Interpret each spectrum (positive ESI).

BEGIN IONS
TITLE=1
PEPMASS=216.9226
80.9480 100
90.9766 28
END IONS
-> Reads as salt cluster ion (C2H2O4ClNa4+). Confidence 0.97. RT = 434 s

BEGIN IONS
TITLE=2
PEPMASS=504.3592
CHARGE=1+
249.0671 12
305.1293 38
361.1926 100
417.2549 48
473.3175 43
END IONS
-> Ranked ion formulas (unconfirmed): C30H51NO3P+, score 0.13. Losses from the precursor: CH5N to 473.3175. RT = 438 s

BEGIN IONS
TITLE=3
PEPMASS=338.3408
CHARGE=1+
79.0544 6 C6H7+
81.0700 36 C6H9+
83.0856 68 C6H11+
85.1012 18 C6H13+
86.0601 12 C4H8NO+
93.0700 12 C7H9+
95.0855 43 C7H11+
97.0648 16 C6H9O+
97.1012 67 C7H13+
100.0758 19 C5H10NO+
107.0855 18 C8H11+
109.1011 33 C8H13+
111.0802 17 C7H11O+
111.1168 30 C8H15+
114.0913 21 C6H12NO+
121.1011 28 C9H13+
123.1168 15 C9H15+
125.0961 14 C8H13O+
125.1322 7 C9H17+
128.1071 12 C7H14NO+
135.1167 36 C10H15+
137.1322 9 C10H17+
139.1116 11 C9H15O+
142.1226 11 C8H16NO+
149.1324 24 C11H17+
151.1482 5 C11H19+
153.1275 6 C10H17O+
156.1381 6 C9H18NO+
163.1476 11 C12H19+
167.1426 5 C11H19O+
170.1535 6 C10H20NO+
177.1639 11 C13H21+
184.1696 5 C11H22NO+
303.3041 38 C22H39+
321.3148 43 C22H41O+
338.3413 100 precursor
END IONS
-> Ion C22H44NO+, likely [M+H]+ of C22H43NO; structure open. Likely class: Fatty Acyls. Confidence 0.98. RT = 439 s

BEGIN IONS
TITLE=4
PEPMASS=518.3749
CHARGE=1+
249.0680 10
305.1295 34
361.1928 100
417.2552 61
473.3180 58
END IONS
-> Ranked ion formulas (unconfirmed): C31H53NO3P+, score 0.14. Losses from the precursor: C2H7N to 473.3180. RT = 440 s

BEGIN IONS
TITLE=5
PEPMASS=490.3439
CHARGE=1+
235.0517 29 C12H12O3P+
291.1140 51 C16H20O3P+
347.1770 100 C20H28O3P+
361.1933 2
403.2396 46 C24H36O3P+
459.3016 23 C28H44O3P+
490.3450 3 precursor
END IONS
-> Ion formula probably C29H49NO3P+. Likely class: Benzene and substituted derivatives. A better scan would help confirm this. Confidence 0.77. RT = 441 s.
Structure candidates for C29H45O3P [M+NH4]+, most likely first: bis(2,4-ditert-butylphenyl) methyl phosphite, COP(Oc1ccc(C(C)(C)C)cc1C(C)(C)C)Oc1ccc(C(C)(C)C)cc1C(C)(C)C (29%) | CC(C)(C)c1ccc(OP(C)(=O)Oc2ccc(C(C)(C)C)cc2C(C)(C)C)c(C(C)(C)C)c1 (8%) | not listed (63%)

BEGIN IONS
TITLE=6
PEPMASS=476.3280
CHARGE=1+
235.0517 32 C12H12O3P+
291.1139 56 C16H20O3P+
347.1770 100 C20H28O3P+
403.2394 38 C24H36O3P+
459.3018 17 C28H44O3P+
END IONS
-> Tentatively bis(2,4-ditert-butylphenyl) hydrogen phosphite, CC(C)(C)c1ccc(OP(O)Oc2ccc(C(C)(C)C)cc2C(C)(C)C)c(C(C)(C)C)c1 (C28H43O3P, [M+NH4]+). Likely class: Benzene and substituted derivatives. Confidence 0.57. RT = 441 s.
Structure candidates for C28H43O3P [M+NH4]+, most likely first: bis(2,4-ditert-butylphenyl) hydrogen phosphite, CC(C)(C)c1ccc(OP(O)Oc2ccc(C(C)(C)C)cc2C(C)(C)C)c(C(C)(C)C)c1 (57%) | not listed (43%)

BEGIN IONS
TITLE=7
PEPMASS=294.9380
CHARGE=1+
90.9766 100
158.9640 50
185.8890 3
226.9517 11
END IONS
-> Reads as inorganic or metal-containing ion. Confidence 0.80. RT = 441 s

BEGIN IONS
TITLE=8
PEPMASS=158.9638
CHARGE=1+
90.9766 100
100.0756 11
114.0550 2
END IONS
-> Reads as inorganic or metal-containing ion. A better scan would help confirm this. Confidence 0.55. RT = 455 s

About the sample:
Organism: Homo sapiens
MS platform: Q Exactive
Study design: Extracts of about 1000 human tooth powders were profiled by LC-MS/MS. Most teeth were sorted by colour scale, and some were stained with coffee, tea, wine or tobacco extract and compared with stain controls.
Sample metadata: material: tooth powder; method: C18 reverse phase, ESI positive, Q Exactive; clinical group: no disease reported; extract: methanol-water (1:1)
Dataset: phase2 1000 teeth
Keywords: Teeth, Stains
